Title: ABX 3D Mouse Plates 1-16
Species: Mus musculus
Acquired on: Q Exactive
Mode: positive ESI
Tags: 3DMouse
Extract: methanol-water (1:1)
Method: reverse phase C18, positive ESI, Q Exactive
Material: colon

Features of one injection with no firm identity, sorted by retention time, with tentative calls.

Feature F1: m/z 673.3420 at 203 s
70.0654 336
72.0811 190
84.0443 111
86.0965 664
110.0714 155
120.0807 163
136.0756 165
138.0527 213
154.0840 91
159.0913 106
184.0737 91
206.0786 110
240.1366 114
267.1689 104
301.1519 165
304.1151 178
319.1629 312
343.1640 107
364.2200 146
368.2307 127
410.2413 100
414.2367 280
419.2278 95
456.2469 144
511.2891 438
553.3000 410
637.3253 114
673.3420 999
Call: Losses from the precursor: C6H10O5 to 511.2891. Main product ions: 414.2367 C21H33N3NaO4+, 319.1629 C15H24N2NaO4+, 138.0527 C5H9NNaO2+, 86.0965 C5H12N+, 72.0811 C4H10N+, 70.0654 C4H8N+. Ion formula probably C32H50N4NaO10+. Confidence 0.71.

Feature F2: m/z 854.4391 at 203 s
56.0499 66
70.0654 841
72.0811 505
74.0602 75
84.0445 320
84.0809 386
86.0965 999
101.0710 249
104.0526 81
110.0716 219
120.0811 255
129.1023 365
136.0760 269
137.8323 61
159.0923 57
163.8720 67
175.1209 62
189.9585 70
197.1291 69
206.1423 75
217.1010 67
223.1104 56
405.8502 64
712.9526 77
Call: Ion formula probably C39H61N9NaO11+. This ion alone may not settle the call. Confidence 0.80.

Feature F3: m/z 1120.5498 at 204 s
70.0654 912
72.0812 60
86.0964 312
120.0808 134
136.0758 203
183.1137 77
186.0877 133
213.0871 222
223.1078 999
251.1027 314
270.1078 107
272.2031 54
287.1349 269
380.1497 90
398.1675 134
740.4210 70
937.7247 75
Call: By mass alone: 136.0758 C8H10NO+, 120.0808 C8H10N+, 86.0964 C5H12N+, 72.0812 C4H10N+, 70.0654 C4H8N+.

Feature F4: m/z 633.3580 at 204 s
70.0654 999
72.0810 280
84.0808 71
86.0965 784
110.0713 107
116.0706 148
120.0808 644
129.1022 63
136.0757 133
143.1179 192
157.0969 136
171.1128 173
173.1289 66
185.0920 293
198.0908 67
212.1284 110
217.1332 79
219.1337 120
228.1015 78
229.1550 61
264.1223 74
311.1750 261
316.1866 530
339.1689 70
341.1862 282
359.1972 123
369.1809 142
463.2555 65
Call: Likely formula C31H48N6O8 ([M+H]+, ion C31H49N6O8+). Confidence 0.72.

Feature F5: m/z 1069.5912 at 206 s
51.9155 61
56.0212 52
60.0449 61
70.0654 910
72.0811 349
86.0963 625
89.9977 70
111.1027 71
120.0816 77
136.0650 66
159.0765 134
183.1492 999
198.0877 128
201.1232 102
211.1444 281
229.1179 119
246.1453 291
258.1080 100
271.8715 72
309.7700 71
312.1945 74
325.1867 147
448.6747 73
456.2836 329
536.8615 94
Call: By mass alone: 159.0765 C6H11N2O3+, 86.0963 C5H12N+, 72.0811 C4H10N+, 70.0654 C4H8N+, 60.0449 C2H6NO+.

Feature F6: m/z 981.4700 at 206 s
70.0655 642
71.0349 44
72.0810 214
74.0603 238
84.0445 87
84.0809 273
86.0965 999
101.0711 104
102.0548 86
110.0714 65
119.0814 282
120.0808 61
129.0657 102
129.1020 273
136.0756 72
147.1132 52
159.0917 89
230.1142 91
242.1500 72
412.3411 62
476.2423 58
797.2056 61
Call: By mass alone: 129.1020 C6H13N2O+, 119.0814 C4H11N2O2+, 101.0711 C4H9N2O+, 86.0965 C5H12N+, 84.0809 C5H10N+, 74.0603 C3H8NO+, 72.0810 C4H10N+, 70.0655 C4H8N+.

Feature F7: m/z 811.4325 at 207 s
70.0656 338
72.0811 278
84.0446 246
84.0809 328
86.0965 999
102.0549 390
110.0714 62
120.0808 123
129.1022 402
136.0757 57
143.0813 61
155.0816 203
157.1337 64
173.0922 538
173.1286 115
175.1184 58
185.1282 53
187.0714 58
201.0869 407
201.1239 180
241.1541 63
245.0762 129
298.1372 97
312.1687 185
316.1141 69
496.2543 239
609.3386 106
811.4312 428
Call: Likely formula C38H60N8O10 ([M+Na]+, ion C38H60N8NaO10+). Likely class: Polypeptides. This ion alone may not settle the call. Confidence 0.90.

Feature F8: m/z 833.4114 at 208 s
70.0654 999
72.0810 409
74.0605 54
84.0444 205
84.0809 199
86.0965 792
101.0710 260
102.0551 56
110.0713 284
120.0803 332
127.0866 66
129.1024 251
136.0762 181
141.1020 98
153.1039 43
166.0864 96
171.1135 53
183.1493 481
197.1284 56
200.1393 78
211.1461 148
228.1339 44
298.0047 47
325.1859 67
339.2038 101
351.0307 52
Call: By mass alone: 129.1024 C6H13N2O+, 120.0803 C8H10N+, 110.0713 C5H8N3+, 101.0710 C4H9N2O+, 86.0965 C5H12N+, 84.0444 C4H6NO+, 72.0810 C4H10N+, 70.0654 C4H8N+.
